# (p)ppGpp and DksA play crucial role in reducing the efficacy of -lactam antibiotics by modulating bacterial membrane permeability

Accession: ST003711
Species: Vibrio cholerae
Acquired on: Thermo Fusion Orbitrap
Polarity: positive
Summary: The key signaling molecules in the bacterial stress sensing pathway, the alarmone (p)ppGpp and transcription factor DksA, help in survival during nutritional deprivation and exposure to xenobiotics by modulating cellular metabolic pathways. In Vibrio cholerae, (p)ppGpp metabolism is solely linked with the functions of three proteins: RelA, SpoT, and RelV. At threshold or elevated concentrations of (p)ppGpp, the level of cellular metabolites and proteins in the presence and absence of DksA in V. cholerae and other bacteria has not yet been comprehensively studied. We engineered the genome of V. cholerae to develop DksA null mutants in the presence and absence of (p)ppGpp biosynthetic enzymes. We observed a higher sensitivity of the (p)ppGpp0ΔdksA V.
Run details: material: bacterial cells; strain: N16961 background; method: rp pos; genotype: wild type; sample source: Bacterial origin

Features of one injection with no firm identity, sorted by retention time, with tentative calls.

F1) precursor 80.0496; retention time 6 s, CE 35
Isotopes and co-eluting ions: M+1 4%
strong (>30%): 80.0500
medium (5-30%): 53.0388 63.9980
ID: Ion formula probably C5H6N+.
Assigned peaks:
80.0500: C5H6N+ (precursor)
53.0388: C4H5+ (loss of HCN)

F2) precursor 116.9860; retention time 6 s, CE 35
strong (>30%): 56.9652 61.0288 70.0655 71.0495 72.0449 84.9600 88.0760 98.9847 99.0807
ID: Likely inorganic or metal-containing ion. A better scan would help confirm this. The spectrum may be mixed.

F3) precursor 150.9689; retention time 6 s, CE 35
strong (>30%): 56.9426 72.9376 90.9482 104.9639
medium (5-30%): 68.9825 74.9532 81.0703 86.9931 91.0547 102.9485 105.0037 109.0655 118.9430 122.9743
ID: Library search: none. No confident formula. Mass differences fit CH2O2 to 104.9639, C2H4O2 to 90.9482. The spectrum may be mixed.

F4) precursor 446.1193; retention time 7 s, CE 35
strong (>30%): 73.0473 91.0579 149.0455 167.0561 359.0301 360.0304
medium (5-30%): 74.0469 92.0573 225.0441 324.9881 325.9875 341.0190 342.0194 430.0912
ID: Likely siloxane background ion.

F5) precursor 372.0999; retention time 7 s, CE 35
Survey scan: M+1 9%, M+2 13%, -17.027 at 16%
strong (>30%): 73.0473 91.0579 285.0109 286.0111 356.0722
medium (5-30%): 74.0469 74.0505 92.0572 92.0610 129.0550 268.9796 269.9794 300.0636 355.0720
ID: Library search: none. No confident formula. Small ions: 129.0550 C6H9O3+.

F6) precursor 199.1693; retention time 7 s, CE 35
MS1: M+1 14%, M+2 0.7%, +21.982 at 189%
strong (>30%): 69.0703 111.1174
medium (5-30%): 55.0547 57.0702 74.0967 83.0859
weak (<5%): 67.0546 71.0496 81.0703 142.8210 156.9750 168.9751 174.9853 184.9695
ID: Ion C12H23O2+, likely [M+H]+ of C12H22O2; structure open.
Assigned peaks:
111.1174: C8H15+ (loss of C4H8O2)
83.0859: C6H11+ (loss of C6H12O2)
71.0496: C4H7O+ (loss of C8H16O)
69.0703: C5H9+ (loss of C7H14O2)
57.0702: C4H9+ (loss of C8H14O2)
55.0547: C4H7+ (loss of C8H16O2)

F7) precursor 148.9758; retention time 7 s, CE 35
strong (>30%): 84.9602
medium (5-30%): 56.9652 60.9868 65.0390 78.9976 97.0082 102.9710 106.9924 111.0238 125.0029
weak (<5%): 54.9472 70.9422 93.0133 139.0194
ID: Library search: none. No confident formula. Mass differences fit CH2O2 + H2O to 84.9602. The spectrum may be mixed.

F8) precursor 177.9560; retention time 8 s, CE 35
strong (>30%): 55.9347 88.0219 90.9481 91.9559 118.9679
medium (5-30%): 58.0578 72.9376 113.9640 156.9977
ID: Likely inorganic or metal-containing ion.

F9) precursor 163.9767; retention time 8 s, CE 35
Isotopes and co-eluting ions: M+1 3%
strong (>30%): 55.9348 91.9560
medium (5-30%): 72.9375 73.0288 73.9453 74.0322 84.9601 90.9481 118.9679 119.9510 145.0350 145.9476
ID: Likely inorganic or metal-containing ion.

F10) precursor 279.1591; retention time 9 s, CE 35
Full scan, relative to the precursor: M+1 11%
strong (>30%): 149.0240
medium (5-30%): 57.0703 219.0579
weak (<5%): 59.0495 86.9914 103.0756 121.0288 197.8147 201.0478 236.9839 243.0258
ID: Likely Dibutyl phthalate, CCCCOC(=O)c1ccccc1C(=O)OCCCC or a close isomer (C16H22O4, [M+H]+). Class: Benzene and substituted derivatives.
Candidates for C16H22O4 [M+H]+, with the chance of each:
Dibutyl phthalate, CCCCOC(=O)c1ccccc1C(=O)OCCCC (0.82)
Diisobutyl phthalate, CC(C)COC(=O)c1ccccc1C(=O)OCC(C)C (0.06)
other (0.12)
Assigned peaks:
149.0240: C8H5O3+ (loss of C8H18O)
121.0288: C7H5O2+ (loss of C9H18O2)
57.0703: C4H9+

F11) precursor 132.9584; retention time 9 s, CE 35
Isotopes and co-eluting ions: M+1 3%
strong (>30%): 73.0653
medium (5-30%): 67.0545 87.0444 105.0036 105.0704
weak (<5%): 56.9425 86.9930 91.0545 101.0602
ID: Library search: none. No confident formula.

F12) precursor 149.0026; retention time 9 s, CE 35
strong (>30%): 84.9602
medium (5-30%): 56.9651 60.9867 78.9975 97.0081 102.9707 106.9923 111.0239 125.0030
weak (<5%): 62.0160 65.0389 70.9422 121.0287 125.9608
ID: Reads as calcium adduct ion (CaC5H5N2O+). The spectrum may be mixed.

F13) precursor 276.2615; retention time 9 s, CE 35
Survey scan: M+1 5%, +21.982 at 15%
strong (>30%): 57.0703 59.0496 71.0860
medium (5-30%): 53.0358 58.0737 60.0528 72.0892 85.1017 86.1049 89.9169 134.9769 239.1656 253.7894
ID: Ion C16H35O3+, likely [M+H]+ of C16H34O3; structure open. The selected precursor is its M+1 isotope peak.

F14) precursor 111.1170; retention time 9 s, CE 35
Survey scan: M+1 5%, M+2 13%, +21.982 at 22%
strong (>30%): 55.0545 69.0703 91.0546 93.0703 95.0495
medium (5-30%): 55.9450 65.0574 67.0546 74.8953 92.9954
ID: The ion is C8H15+.

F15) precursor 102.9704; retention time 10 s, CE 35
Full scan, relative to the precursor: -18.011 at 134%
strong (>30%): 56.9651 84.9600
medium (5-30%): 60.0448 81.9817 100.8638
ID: Likely inorganic or metal-containing ion.

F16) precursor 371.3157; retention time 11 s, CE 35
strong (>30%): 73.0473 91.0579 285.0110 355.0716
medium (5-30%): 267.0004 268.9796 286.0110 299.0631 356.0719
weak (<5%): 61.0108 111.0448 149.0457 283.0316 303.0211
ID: Ion formula probably C22H43O4+. The call may need more than this one scan. Much of the strong signal is not assigned to this ion. The spectrum may be mixed.

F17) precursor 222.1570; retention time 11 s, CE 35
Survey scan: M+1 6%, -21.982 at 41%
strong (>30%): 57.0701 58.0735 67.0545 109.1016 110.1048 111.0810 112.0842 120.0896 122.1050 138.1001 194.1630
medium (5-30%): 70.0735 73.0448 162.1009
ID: The ion is C14H21O2+. The selected precursor is its M+1 isotope peak.

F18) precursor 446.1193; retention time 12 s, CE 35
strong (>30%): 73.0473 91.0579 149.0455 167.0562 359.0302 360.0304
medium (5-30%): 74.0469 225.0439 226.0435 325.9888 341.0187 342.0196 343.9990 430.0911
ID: Likely siloxane background ion.

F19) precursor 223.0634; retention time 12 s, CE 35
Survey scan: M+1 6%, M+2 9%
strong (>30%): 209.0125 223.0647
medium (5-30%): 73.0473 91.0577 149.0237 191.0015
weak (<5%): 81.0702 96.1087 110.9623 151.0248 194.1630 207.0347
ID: Likely metal adduct ion.

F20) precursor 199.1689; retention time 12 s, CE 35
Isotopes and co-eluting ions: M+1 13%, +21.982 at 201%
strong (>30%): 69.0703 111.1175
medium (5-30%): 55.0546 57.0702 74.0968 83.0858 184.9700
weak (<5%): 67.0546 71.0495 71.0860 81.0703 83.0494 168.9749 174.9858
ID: Ion C12H23O2+, likely [M+H]+ of C12H22O2; structure open.
Assigned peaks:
111.1175: C8H15+ (loss of C4H8O2)
83.0858: C6H11+ (loss of C6H12O2)
69.0703: C5H9+ (loss of C7H14O2)
57.0702: C4H9+ (loss of C8H14O2)
55.0546: C4H7+ (loss of C8H16O2)

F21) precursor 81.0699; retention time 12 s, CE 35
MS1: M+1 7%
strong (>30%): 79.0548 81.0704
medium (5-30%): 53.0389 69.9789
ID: The ion is C6H9+.

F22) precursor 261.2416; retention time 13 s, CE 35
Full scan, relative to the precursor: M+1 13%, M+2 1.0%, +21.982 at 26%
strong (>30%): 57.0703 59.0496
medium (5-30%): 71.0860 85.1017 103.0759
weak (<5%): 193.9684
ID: Ion C15H33O3+, likely [M+H]+ of C15H32O3; structure open. Class: Organooxygen compounds. A better scan would help confirm this.
Candidates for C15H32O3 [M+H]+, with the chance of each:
1-[2-(2-methoxyethoxy)ethoxy]decane, CCCCCCCCCCOCCOCCOC (0.40)
other (0.60)
Assigned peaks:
103.0759: C5H11O2+ (loss of C10H22O)
85.1017: C6H13+ (loss of C9H20O3)
71.0860: C5H11+ (loss of C10H22O3)
59.0496: C3H7O+
57.0703: C4H9+

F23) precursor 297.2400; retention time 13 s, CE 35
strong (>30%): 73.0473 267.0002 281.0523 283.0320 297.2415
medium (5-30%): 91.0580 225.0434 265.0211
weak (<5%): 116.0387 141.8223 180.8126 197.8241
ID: The ion is C16H34NaO3+. Another ion of the same compound would help confirm this. Much of the strong signal is not assigned to this ion. The spectrum may be mixed.

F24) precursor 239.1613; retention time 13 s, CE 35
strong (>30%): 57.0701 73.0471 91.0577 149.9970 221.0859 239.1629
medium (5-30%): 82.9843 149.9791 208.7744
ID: Likely siloxane background ion. The spectrum may be mixed.

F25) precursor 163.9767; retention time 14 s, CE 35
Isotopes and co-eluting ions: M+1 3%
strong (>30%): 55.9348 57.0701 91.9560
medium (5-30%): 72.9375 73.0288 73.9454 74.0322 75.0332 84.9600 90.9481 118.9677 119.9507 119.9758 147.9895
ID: Likely inorganic or metal-containing ion.

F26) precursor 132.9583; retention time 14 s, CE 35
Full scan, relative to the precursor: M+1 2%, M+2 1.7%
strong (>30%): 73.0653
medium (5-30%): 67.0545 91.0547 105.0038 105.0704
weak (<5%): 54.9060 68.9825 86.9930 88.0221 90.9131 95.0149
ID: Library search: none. No confident formula.

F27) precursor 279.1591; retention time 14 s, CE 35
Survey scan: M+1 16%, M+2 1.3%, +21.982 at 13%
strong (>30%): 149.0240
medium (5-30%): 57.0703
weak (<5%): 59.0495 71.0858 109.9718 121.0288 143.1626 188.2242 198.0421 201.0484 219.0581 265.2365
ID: Likely Dibutyl phthalate, CCCCOC(=O)c1ccccc1C(=O)OCCCC or a close isomer (C16H22O4, [M+H]+). Class: Benzene and substituted derivatives.
Candidates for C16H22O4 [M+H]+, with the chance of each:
Dibutyl phthalate, CCCCOC(=O)c1ccccc1C(=O)OCCCC (0.82)
Diisobutyl phthalate, CC(C)COC(=O)c1ccccc1C(=O)OCC(C)C (0.06)
other (0.12)
Assigned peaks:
149.0240: C8H5O3+ (loss of C8H18O)
121.0288: C7H5O2+ (loss of C9H18O2)
57.0703: C4H9+

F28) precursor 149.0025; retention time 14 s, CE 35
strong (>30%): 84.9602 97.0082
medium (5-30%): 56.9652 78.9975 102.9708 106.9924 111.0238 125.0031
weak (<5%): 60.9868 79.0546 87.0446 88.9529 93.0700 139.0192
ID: Reads as calcium adduct ion (CaC5H5N2O+). The spectrum may be mixed.

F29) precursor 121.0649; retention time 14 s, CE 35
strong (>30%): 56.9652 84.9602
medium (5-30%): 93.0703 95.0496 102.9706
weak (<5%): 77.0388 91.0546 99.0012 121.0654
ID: Ion formula probably C8H9O+. The call may need more than this one scan. Much of the strong signal is not assigned to this ion. The spectrum may be mixed.
